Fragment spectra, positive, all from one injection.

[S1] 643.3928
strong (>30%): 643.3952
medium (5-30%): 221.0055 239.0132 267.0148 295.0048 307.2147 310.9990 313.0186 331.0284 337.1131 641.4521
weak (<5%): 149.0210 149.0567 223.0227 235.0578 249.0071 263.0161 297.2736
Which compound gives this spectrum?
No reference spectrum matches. Formula: undetermined. It comes off at 539 s.

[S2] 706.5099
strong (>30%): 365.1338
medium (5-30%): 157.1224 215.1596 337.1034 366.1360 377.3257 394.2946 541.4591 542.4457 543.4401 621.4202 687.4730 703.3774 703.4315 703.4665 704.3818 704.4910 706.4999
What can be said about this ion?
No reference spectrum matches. Formula: undetermined. Low-mass fragments fit 157.1224 C9H17O2+. It comes off at 553 s.

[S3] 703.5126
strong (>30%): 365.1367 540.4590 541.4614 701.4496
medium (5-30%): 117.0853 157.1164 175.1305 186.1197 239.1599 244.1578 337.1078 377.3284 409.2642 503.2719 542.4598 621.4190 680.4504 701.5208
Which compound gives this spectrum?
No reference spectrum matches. Formula: undetermined. It comes off at 557 s.

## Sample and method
Species: Homo sapiens
Acquired on: maXis
Study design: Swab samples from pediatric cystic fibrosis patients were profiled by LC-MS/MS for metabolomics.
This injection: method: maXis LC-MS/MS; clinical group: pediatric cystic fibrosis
Data set: Pediatric CF samples
Tags: Cystic fibrosis, pediatric
